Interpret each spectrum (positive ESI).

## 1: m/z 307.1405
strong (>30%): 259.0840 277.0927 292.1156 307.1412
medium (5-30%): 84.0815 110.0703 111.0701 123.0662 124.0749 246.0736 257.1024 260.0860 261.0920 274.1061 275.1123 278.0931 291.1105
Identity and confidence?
Low-mass fragments fit 123.0662 C5H7N4+. Ranked ion formulas (unconfirmed): C14H19N4O4+, score 0.27. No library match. Retention time: 2.6 min.

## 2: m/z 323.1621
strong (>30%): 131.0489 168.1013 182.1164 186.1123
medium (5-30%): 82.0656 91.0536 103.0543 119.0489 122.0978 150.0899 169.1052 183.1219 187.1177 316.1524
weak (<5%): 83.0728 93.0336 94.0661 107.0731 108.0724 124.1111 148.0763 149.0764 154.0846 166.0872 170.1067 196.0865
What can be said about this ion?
Low-mass fragments fit 103.0543 C8H7+, 91.0536 C7H7+, 82.0656 C5H8N+. Formula: undetermined. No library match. Retention time: 3.8 min.

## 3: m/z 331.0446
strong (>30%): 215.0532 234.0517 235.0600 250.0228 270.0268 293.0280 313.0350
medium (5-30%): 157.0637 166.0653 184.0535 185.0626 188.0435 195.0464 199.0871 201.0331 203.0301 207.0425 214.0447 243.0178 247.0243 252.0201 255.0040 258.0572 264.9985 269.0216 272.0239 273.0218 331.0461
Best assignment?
C14H11ClF3N2O2+; most likely C14H10ClF3N2O2 as [M+H]+. No structure assigned. (p = 0.78). Retention time: 5.7 min.
Fragment ions: 331.0461 C14H11ClF3N2O2+ precursor | 313.0350 C14H9ClF3N2O+ (loss of H2O) | 293.0280 C14H8ClF2N2O+ (loss of H3FO) | 269.0216 C13H7ClF3N+• | 264.9985 C9H5ClF3N2O2+ (loss of C5H6) | 247.0243 C10H7ClF3N2+ (loss of C4H4O2) | 243.0178 C12H7ClF3+ (loss of C2H4N2O2) | 235.0600 C13H8F3N+• | 234.0517 C13H7F3N+ (loss of CH4ClNO2) | 215.0532 C13H7F2N+• | 201.0331 C12H8ClN+• | 199.0871 C12H11N2O+ (loss of C2ClF3O) | 157.0637 C11H9O+ (loss of C3H2ClF3N2O)

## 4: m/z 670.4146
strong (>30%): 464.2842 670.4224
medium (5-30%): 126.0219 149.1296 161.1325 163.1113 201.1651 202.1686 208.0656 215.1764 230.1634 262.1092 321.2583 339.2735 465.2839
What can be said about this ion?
Low-mass fragments fit 163.1113 C11H15O+, 161.1325 C12H17+. Formula: undetermined. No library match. Retention time: 7.6 min.

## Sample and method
Sample origin: Homo sapiens
MS platform: maXis
Preparation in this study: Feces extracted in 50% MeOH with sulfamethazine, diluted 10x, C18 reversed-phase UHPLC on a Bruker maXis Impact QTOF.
Method: C18 RP-UHPLC, Bruker maXis Impact
Extract: 50% methanol
Material: feces
Treatment: no buffer
Clinical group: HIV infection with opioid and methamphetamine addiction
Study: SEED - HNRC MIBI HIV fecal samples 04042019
